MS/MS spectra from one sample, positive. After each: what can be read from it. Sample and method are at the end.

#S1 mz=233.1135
187.1079 = 100 C8H15N2O3+ (loss of CH2O2) / 118.0864 = 67 C5H12NO2+ / 152.0708 = 36 C8H10NO2+ (loss of CH7NO3) / 88.0395 = 34 C3H6NO2+ / 86.0966 = 32 C5H12N+ / 127.0867 = 23 C6H11N2O+ / 233.1132 = 21 precursor / 198.0762 = 20 C9H12NO4+ (loss of H2O + NH3) / 173.0924 = 14 C7H13N2O3+ (loss of C2H4O2) / 170.0815 = 12 C8H12NO3+ (loss of CH5NO2) / 141.1024 = 11 C7H13N2O+ (loss of C2H4O4) / 134.0813 = 11 C5H12NO3+ (loss of C4H5NO2) / 142.0865 = 10 C7H12NO2+ (loss of C2H5NO3) / 162.0765 = 10 C6H12NO4+ (loss of C3H5NO)
Result: Tentatively Aspartyl-Valine, CC(C)C(NC(=O)C(N)CC(=O)O)C(=O)O or a related isomer (C9H16N2O5, [M+H]+). Likely class: Carboxylic acids and derivatives. Retention 32 s.
Chance of each structure for C9H16N2O5 [M+H]+: Aspartyl-Valine, CC(C)C(NC(=O)C(N)CC(=O)O)C(=O)O 0.19; not listed 0.81

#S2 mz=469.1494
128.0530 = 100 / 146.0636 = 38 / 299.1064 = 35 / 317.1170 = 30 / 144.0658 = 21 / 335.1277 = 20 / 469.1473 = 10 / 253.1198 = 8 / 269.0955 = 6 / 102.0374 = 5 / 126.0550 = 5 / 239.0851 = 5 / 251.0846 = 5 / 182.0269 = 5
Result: By mass alone: 144.0658 C6H10NO3+, 126.0550 C6H8NO2+. Ranked ion formulas (unconfirmed): C17H29N2O11S+ (score 0.28, explains 93%). Retention 33 s.

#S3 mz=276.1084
138.0551 = 100 C7H8NO2+ / 144.0656 = 21 C6H10NO3+ / 168.0657 = 17 C8H10NO3+ / 126.0551 = 16 C6H8NO2+ / 186.0762 = 12 C8H12NO4+ (loss of C3H6O3) / 84.0810 = 7 C5H10N+ / 98.0602 = 6 C5H8NO+ / 96.0445 = 6 C5H6NO+ / 84.0446 = 5 C4H6NO+ / 129.1023 = 5 / 276.1083 = 4 precursor / 258.1453 = 3 / 109.0285 = 3
Result: [M+H-H2O]+ of C11H19NO8, probably N-Acetylmuramic Acid, CC(=O)NC1C(O)OC(CO)C(O)C1OC(C)C(=O)O. Likely class: Organooxygen compounds. Retention 33 s.
Chance of each structure: N-Acetylmuramic Acid, CC(=O)NC1C(O)OC(CO)C(O)C1OC(C)C(=O)O as [M+H-H2O]+ 0.77; CC(O)=NC1C2OCC(O2)C(O)C1OC(C)C(=O)O as [M+H]+ 0.13; not listed 0.10

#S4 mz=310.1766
213.1236 = 100 C10H17N2O3+ (loss of C5H7NO) / 310.1766 = 42 precursor / 126.0551 = 22 C6H8NO2+ / 116.0707 = 21 C5H10NO2+ / 98.0602 = 16 C5H8NO+ / 195.1131 = 15 C10H15N2O2+ / 292.1294 = 9 / 136.0758 = 8 C8H10NO+ / 110.0714 = 8 C5H8N3+ / 167.1180 = 5 C9H15N2O+ / 182.0814 = 5 C9H12NO3+ / 83.0606 = 5 C4H7N2+ / 173.0924 = 5 C7H13N2O3+ / 84.0446 = 4 C4H6NO+
Result: Likely Pro-Pro-Pro, O=C(O)C1CCCN1C(=O)C1CCCN1C(=O)C1CCCN1 or a close isomer (C15H23N3O4, [M+H]+). Likely class: Polypeptides. Retention 33 s.
Chance of each structure for C15H23N3O4 [M+H]+: Pro-Pro-Pro, O=C(O)C1CCCN1C(=O)C1CCCN1C(=O)C1CCCN1 0.77; not listed 0.23

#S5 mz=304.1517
86.0966 = 100 C5H12N+ / 118.0864 = 62 C5H12NO2+ / 143.1181 = 53 C7H15N2O+ / 141.0659 = 53 C6H9N2O2+ / 159.0767 = 49 C6H11N2O3+ / 201.1237 = 38 C9H17N2O3+ / 187.0717 = 38 C7H11N2O4+ / 127.0867 = 35 C6H11N2O+ / 129.1024 = 29 C6H13N2O+ / 173.0923 = 28 C7H13N2O3+ / 157.1339 = 27 C8H17N2O+ / 84.0446 = 20 C4H6NO+ / 155.0818 = 17 C7H11N2O2+ / 84.0810 = 16 C5H10N+
Result: C12H22N3O6+; most likely C12H21N3O6 as [M+H]+. No structure assigned. This scan alone may not settle the call. Retention 34 s.

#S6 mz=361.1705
129.1024 = 100 C6H13N2O+ / 86.0966 = 68 C5H12N+ / 187.1443 = 64 C9H19N2O2+ / 84.0810 = 62 C5H10N+ / 147.1130 = 37 C6H15N2O2+ / 226.1186 = 30 C10H16N3O3+ / 200.1397 = 25 C9H18N3O2+ / 118.0863 = 23 C5H12NO2+ / 130.0864 = 22 C6H12NO2+ / 120.0808 = 19 C8H10N+ / 244.0928 = 19 C9H14N3O5+ / 183.1133 = 17 C9H15N2O2+ / 159.0767 = 16 C6H11N2O3+ / 215.1395 = 15 C10H19N2O3+
Result: C14H25N4O7+; most likely C14H24N4O7 as [M+H]+. No structure assigned. This scan alone may not settle the call. Retention 35 s.

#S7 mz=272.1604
127.0867 = 100 C6H11N2O+ / 173.0922 = 77 C7H13N2O3+ (loss of C5H9NO) / 155.0815 = 60 C7H11N2O2+ / 215.1393 = 27 C10H19N2O3+ (loss of C2H3NO) / 272.1595 = 22 precursor / 169.1335 = 6 C9H17N2O+ / 197.1286 = 6 C10H17N2O2+ (loss of C2H5NO2) / 255.1326 = 5 / 175.1194 = 4 / 116.0707 = 4 / 201.0954 = 4 / 128.0706 = 3 / 254.1490 = 3 / 84.0810 = 2
Result: Tentatively Gly-Pro-Val, CC(C)C(NC(=O)C1CCCN1C(=O)CN)C(=O)O or a related isomer (C12H21N3O4, [M+H]+). Likely class: Polypeptides. Retention 35 s.
Chance of each structure for C12H21N3O4 [M+H]+: Gly-Pro-Val, CC(C)C(NC(=O)C1CCCN1C(=O)CN)C(=O)O 0.54; not listed 0.46

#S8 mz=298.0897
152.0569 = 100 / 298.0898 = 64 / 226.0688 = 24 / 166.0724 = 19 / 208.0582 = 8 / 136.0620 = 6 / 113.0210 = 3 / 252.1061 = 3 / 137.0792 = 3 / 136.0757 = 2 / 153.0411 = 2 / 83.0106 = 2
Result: Composition C11H17NNaO7+; not identified further. This scan alone may not settle the call. Retention 36 s.

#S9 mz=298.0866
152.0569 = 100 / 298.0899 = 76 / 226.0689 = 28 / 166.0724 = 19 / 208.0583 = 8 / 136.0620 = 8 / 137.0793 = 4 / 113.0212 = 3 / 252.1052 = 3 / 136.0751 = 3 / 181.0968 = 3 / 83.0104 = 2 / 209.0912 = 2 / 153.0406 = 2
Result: No annotation. Retention 36 s.

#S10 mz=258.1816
89.1075 = 100 C4H13N2+ / 215.1394 = 75 C10H19N2O3+ (loss of C2H5N) / 170.0814 = 62 C8H12NO3+ (loss of C4H12N2) / 258.1814 = 43 precursor / 201.1236 = 36 C9H17N2O3+ (loss of C3H7N) / 84.0810 = 33 C5H10N+ / 172.0970 = 24 C8H14NO3+ (loss of C4H10N2) / 98.0966 = 12 C6H12N+ / 154.0864 = 10 C8H12NO2+ / 183.1130 = 8 C9H15N2O2+ (loss of C3H9NO) / 129.1023 = 5 C6H13N2O+ / 101.0235 = 5 C4H5O3+ / 197.1286 = 4 C10H17N2O2+ (loss of C2H7NO) / 127.0869 = 3
Result: Best ion formula, uncertain: C12H24N3O3+. Retention 37 s.

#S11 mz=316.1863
203.1028 = 100 C8H15N2O4+ / 215.1394 = 56 C10H19N2O3+ / 217.1187 = 42 C9H17N2O4+ (loss of C5H9NO) / 316.1871 = 36 precursor / 127.0867 = 22 C6H11N2O+ / 171.1130 = 17 C8H15N2O2+ / 86.0966 = 16 C5H12N+ / 199.1078 = 16 C9H15N2O3+ / 155.0817 = 13 C7H11N2O2+ / 211.1446 = 10 C11H19N2O2+ / 183.1494 = 10 C10H19N2O+ / 169.1339 = 8 C9H17N2O+ / 197.1287 = 7 C10H17N2O2+ / 116.0706 = 6 C5H10NO2+
Result: Tentatively Ile-Pro-Ser, CCC(C)C(N)C(=O)N1CCCC1C(=O)NC(CO)C(=O)O or a related isomer (C14H25N3O5, [M+H]+). Retention 38 s.
Chance of each structure for C14H25N3O5 [M+H]+: Ile-Pro-Ser, CCC(C)C(N)C(=O)N1CCCC1C(=O)NC(CO)C(=O)O 0.14; Leu-Pro-Ser, CC(C)CC(N)C(=O)N1CCCC1C(=O)NC(CO)C(=O)O 0.06; not listed 0.80

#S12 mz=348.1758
173.1288 = 100 C8H17N2O2+ / 136.0620 = 75 / 86.0967 = 50 C5H12N+ / 201.1237 = 48 C9H17N2O3+ / 148.0606 = 20 C5H10NO4+ / 187.1445 = 13 C9H19N2O2+ / 118.0865 = 12 C5H12NO2+ / 87.0554 = 8 C3H7N2O+ / 175.1199 = 8 / 130.0499 = 7 C5H8NO3+ / 185.0559 = 7 C7H9N2O4+ / 235.0935 = 7 C8H15N2O6+ / 140.0709 = 6 C7H10NO2+ / 215.1400 = 6 C10H19N2O3+
Result: C14H26N3O7+; most likely C14H25N3O7 as [M+H]+. No structure assigned. Likely class: Polypeptides. Retention 39 s.
Chance of each structure for C14H25N3O7 [M+H]+: Leu-Ser-Glu, CC(C)CC(N)C(=O)NC(CO)C(=O)NC(CCC(=O)O)C(=O)O 0.17; not listed 0.83

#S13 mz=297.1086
136.0759 = 100 C8H10NO+ / 251.1028 = 59 C12H15N2O4+ (loss of CH2O2) / 165.0549 = 51 C9H9O3+ / 182.0815 = 49 C9H12NO3+ / 297.1070 = 38 precursor / 123.0442 = 9 C7H7O2+ / 119.0494 = 9 C8H7O+ / 88.0392 = 8 C3H6NO2+ / 232.9281 = 6 / 205.0970 = 6 C11H13N2O2+ (loss of C2H4O4) / 120.0811 = 6 C8H10N+ / 147.0441 = 6 C9H7O2+ / 84.0810 = 5 C5H10N+ / 129.1022 = 5 C6H13N2O+
Result: Likely Aspartyltyrosine, NC(CC(=O)O)C(=O)NC(Cc1ccc(O)cc1)C(=O)O or a close isomer (C13H16N2O6, [M+H]+). Likely class: Carboxylic acids and derivatives. Retention 39 s.
Chance of each structure for C13H16N2O6 [M+H]+: Aspartyltyrosine, NC(CC(=O)O)C(=O)NC(Cc1ccc(O)cc1)C(=O)O 0.70; NC(CC(=O)NC(Cc1ccc(O)cc1)C(=O)O)C(=O)O 0.04; not listed 0.26

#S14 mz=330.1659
185.0923 = 100 C8H13N2O3+ / 215.1394 = 88 C10H19N2O3+ / 213.0873 = 46 C9H13N2O4+ / 330.1661 = 31 precursor / 295.1292 = 22 C14H19N2O5+ (loss of H2O + NH3) / 225.1237 = 19 C11H17N2O3+ / 167.0816 = 14 C8H11N2O2+ / 88.0395 = 13 C3H6NO2+ / 125.0711 = 13 C6H9N2O+ / 253.1186 = 12 C12H17N2O4+ (loss of C2H7NO2) / 196.0608 = 11 C9H10NO4+ / 118.0865 = 10 C5H12NO2+ / 312.1553 = 9 C14H22N3O5+ (loss of H2O) / 259.1292 = 8 C11H19N2O5+ (loss of C3H5NO)
Result: Likely Asp-Pro-Val, CC(C)C(NC(=O)C1CCCN1C(=O)C(N)CC(=O)O)C(=O)O or a close isomer (C14H23N3O6, [M+H]+). Likely class: Carboxylic acids and derivatives. Retention 40 s.
Chance of each structure for C14H23N3O6 [M+H]+: Asp-Pro-Val, CC(C)C(NC(=O)C1CCCN1C(=O)C(N)CC(=O)O)C(=O)O 0.74; not listed 0.26

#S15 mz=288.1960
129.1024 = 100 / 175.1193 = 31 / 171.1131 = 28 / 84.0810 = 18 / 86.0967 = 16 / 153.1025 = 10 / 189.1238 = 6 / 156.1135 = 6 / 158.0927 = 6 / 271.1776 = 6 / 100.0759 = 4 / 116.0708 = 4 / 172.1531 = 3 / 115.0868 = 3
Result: By mass alone: 86.0967 C5H12N+, 84.0810 C5H10N+. Possible markers: 86.0967 (leucine or isoleucine immonium), 84.0810 (lysine or pipecolate immonium). Retention 40 s.

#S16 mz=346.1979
86.0966 = 100 C5H12N+ / 185.1651 = 83 C10H21N2O+ / 213.1600 = 27 C11H21N2O2+ / 233.1134 = 10 C9H17N2O5+ / 171.1498 = 8 C9H19N2O+ / 84.0810 = 4 C5H10N+ / 247.1298 = 4 / 199.1448 = 4 / 129.1024 = 3 / 185.0923 = 3 / 259.1299 = 3 / 148.0605 = 2 / 157.0975 = 2 / 134.0447 = 2
Result: C15H28N3O6+; most likely C15H27N3O6 as [M+H]+. No structure assigned. Likely class: Polypeptides. Retention 41 s.
Chance of each structure for C15H27N3O6 [M+H]+: Leu-Val-Asp, CC(C)CC(N)C(=O)NC(C(=O)NC(CC(=O)O)C(=O)O)C(C)C 0.30; Ile-Val-Asp, CCC(C)C(N)C(=O)NC(C(=O)NC(CC(=O)O)C(=O)O)C(C)C 0.10; not listed 0.60

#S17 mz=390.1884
148.0607 = 100 C5H10NO4+ / 86.0967 = 88 C5H12N+ / 215.1394 = 74 C10H19N2O3+ / 197.1288 = 74 C10H17N2O2+ / 102.0552 = 49 C4H8NO2+ / 84.0447 = 40 C4H6NO+ / 130.0502 = 31 C5H8NO3+ / 243.1344 = 18 C11H19N2O4+ / 225.1233 = 18 C11H17N2O3+ / 129.0660 = 16 C5H9N2O2+ / 129.1022 = 13 C6H13N2O+ / 84.0811 = 12 C5H10N+ / 141.0662 = 7 C6H9N2O2+ / 147.1122 = 7 C6H15N2O2+
Result: Tentatively Glu-Leu-Glu, CC(C)CC(NC(=O)C(N)CCC(=O)O)C(=O)NC(CCC(=O)O)C(=O)O or a related isomer (C16H27N3O8, [M+H]+). Likely class: Polypeptides. Retention 41 s.
Chance of each structure for C16H27N3O8 [M+H]+: Glu-Leu-Glu, CC(C)CC(NC(=O)C(N)CCC(=O)O)C(=O)NC(CCC(=O)O)C(=O)O 0.62; Glu-Ile-Glu, CCC(C)C(NC(=O)C(N)CCC(=O)O)C(=O)NC(CCC(=O)O)C(=O)O 0.04; not listed 0.34

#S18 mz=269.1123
269.1112 = 100 precursor / 156.0269 = 66 C4H7NNaO4+ / 110.0714 = 43 / 84.0811 = 15 C5H10N+ / 154.0841 = 15 C6H13NNaO2+ / 156.0770 = 14 / 179.1546 = 12 / 120.0809 = 9 C8H10N+ / 129.1023 = 8 C6H13N2O+ / 235.0829 = 6 / 199.1085 = 6 C9H15N2O3+ (loss of CH3NaO2) / 251.1498 = 5 / 155.0432 = 4 C4H8N2NaO3+ / 172.0400 = 4
Result: C10H18N2NaO5+; most likely C10H18N2O5 as [M+Na]+. No structure assigned. Likely class: Carboxylic acids and derivatives. Retention 42 s.

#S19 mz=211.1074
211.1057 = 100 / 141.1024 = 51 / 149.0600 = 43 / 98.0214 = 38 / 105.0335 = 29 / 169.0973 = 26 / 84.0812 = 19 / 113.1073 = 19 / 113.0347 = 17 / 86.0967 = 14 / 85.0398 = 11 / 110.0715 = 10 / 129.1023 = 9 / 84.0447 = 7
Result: Mass differences fit C2H2O to 169.0973. By mass alone: 169.0973 C8H13N2O2+, 141.1024 C7H13N2O+, 129.1023 C6H13N2O+, 113.1073 C6H13N2+, 113.0347 C4H5N2O2+, 86.0967 C5H12N+, 85.0398 C3H5N2O+, 84.0812 C5H10N+, 84.0447 C4H6NO+. Possible markers: 86.0967 (leucine or isoleucine immonium), 84.0812 (lysine or pipecolate immonium). Retention 43 s.

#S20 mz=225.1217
225.1219 = 100 precursor / 84.0810 = 23 C5H10N+ / 112.0372 = 19 C3H7NNaO2+ / 86.0967 = 11 C5H12N+ / 129.1023 = 9 C6H13N2O+ (loss of C3H5NaO2) / 84.0448 = 8 C4H6NO+ / 141.1031 = 6 C7H13N2O+ (loss of C2H5NaO2) / 154.0841 = 4 C6H13NNaO2+ (loss of C3H5NO) / 197.1652 = 4 / 197.1290 = 4 / 220.0488 = 4 / 136.1123 = 4 C9H14N+ (loss of H4NNaO3) / 156.0770 = 4 / 120.0808 = 3 C8H10N+
Result: C9H18N2NaO3+; most likely C9H18N2O3 as [M+Na]+. No structure assigned. Likely class: Carboxylic acids and derivatives. Retention 45 s.
Chance of each structure for C9H18N2O3 [M+Na]+: Ala-Leu, CC(C)CC(NC(=O)C(C)N)C(=O)O 0.23; Leu-ala, CC(C)CC(N)C(=O)NC(C)C(=O)O 0.11; Ala-Ile, CCC(C)C(NC(=O)C(C)N)C(=O)O 0.09; H-ile-ala-oh, CCC(C)C(N)C(=O)NC(C)C(=O)O 0.08; not listed 0.49

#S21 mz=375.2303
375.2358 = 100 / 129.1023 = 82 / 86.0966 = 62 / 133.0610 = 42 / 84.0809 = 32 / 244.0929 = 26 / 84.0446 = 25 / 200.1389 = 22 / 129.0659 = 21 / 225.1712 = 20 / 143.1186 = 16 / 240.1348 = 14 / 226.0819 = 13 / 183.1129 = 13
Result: By mass alone: 143.1186 C7H15N2O+, 129.1023 C6H13N2O+, 129.0659 C5H9N2O2+, 86.0966 C5H12N+, 84.0809 C5H10N+, 84.0446 C4H6NO+. Possible markers: 86.0966 (leucine or isoleucine immonium), 84.0809 (lysine or pipecolate immonium), 84.0446 (glutamate or glutamine fragment). Retention 46 s.

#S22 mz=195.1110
195.1129 = 100 precursor / 98.0602 = 12 C5H8NO+ (loss of C5H7NO) / 84.0810 = 11 C5H10N+ / 86.0966 = 8 C5H12N+ / 84.0446 = 6 C4H6NO+ / 129.1023 = 5 C6H13N2O+ (loss of C4H2O) / 130.0865 = 3 C6H12NO2+ (loss of C4H3N) / 147.1131 = 2 / 89.0599 = 2 / 125.0711 = 1 C6H9N2O+ (loss of C4H6O) / 175.1192 = 1 / 110.0713 = 1 / 130.0499 = 1 / 136.0480 = 1
Result: Best ion formula, uncertain: C10H15N2O2+. Retention 47 s.

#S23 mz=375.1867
133.0608 = 100 C4H9N2O3+ / 244.0929 = 63 C9H14N3O5+ / 129.1022 = 55 C6H13N2O+ / 86.0965 = 52 C5H12N+ / 225.1712 = 36 C11H21N4O+ / 129.0660 = 31 C5H9N2O2+ / 84.0810 = 26 C5H10N+ / 84.0445 = 26 C4H6NO+ / 183.1496 = 18 C10H19N2O+ / 112.0870 = 16 C5H10N3+ / 358.2092 = 15 / 157.1082 = 15 C6H13N4O+ / 226.0825 = 14 C9H12N3O4+ / 201.1243 = 13 C9H17N2O3+
Result: Tentatively Asp-Gln-Ile, CCC(C)C(NC(=O)C(CCC(N)=O)NC(=O)C(N)CC(=O)O)C(=O)O or a related isomer (C15H26N4O7, [M+H]+). Retention 50 s.

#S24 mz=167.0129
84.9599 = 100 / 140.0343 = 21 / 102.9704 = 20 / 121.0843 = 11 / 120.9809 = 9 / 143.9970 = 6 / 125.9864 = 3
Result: Probably not a sample metabolite as such: calcium adduct ion, CaC5H7N2O2+. Retention 56 s.

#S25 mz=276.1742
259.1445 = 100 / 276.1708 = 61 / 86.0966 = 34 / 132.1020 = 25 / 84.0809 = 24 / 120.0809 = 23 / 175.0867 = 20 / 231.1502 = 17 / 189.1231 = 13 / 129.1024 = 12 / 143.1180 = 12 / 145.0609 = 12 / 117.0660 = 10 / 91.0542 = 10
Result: By mass alone: 143.1180 C7H15N2O+, 132.1020 C6H14NO2+, 129.1024 C6H13N2O+, 120.0809 C8H10N+, 117.0660 C4H9N2O2+, 91.0542 C7H7+, 86.0966 C5H12N+, 84.0809 C5H10N+. Possible markers: 120.0809 (phenylalanine immonium), 86.0966 (leucine or isoleucine immonium), 84.0809 (lysine or pipecolate immonium). Retention 56 s.

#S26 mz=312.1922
215.1394 = 100 C10H19N2O3+ (loss of C5H7NO) / 312.1922 = 62 precursor / 180.0881 = 16 / 126.0552 = 9 C6H8NO2+ / 199.0689 = 8 / 98.0603 = 8 C5H8NO+ / 195.1131 = 5 C10H15N2O2+ / 213.1235 = 4 / 169.1339 = 3 / 110.0717 = 3 / 197.1283 = 2
Result: Likely Pro-Pro-Val, CC(C)C(NC(=O)C1CCCN1C(=O)C1CCCN1)C(=O)O or a close isomer (C15H25N3O4, [M+H]+). Likely class: Polypeptides. Retention 57 s.
Chance of each structure for C15H25N3O4 [M+H]+: Pro-Pro-Val, CC(C)C(NC(=O)C1CCCN1C(=O)C1CCCN1)C(=O)O 0.73; not listed 0.27

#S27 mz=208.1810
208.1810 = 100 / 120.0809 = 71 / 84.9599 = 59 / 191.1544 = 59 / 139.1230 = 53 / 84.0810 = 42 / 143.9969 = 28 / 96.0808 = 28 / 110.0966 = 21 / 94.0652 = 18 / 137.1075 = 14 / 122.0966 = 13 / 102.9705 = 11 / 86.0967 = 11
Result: Mass differences fit NH3 to 191.1544. By mass alone: 139.1230 C8H15N2+, 137.1075 C8H13N2+, 122.0966 C8H12N+, 120.0809 C8H10N+, 110.0966 C7H12N+, 96.0808 C6H10N+, 94.0652 C6H8N+, 86.0967 C5H12N+, 84.0810 C5H10N+. Possible markers: 120.0809 (phenylalanine immonium), 84.0810 (lysine or pipecolate immonium). Retention 61 s.

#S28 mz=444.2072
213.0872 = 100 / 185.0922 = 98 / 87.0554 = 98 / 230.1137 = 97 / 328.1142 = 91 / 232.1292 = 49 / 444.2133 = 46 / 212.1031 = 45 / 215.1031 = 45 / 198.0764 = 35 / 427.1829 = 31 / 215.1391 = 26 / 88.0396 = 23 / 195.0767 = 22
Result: By mass alone: 88.0396 C3H6NO2+, 87.0554 C3H7N2O+. Retention 61 s.

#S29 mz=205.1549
114.0915 = 100 C6H12NO+ (loss of C3H9NO2) / 163.9403 = 59 / 84.0810 = 51 C5H10N+ / 118.0864 = 42 C5H12NO2+ (loss of C4H9NO) / 181.9512 = 32 / 160.0967 = 31 C7H14NO3+ (loss of C2H7N) / 120.0810 = 30 C8H10N+ (loss of CH11NO3) / 130.0862 = 29 C6H12NO2+ (loss of C3H9NO) / 142.0864 = 27 C7H12NO2+ (loss of C2H9NO) / 128.9514 = 26 / 88.0394 = 18 C3H6NO2+ / 146.9614 = 17 / 110.0714 = 17 / 147.1132 = 17 C6H15N2O2+ (loss of C3H6O)
Result: Best ion formula, uncertain: C9H21N2O3+. Retention 61 s.

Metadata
Source: Bacillus subtilis
MS platform: Q Exactive
Study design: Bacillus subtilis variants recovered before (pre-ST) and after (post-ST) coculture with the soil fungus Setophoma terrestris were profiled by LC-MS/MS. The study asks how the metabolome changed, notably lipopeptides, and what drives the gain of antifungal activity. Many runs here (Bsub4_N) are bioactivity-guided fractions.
Dataset: Bacillus-Fungus interaction IV
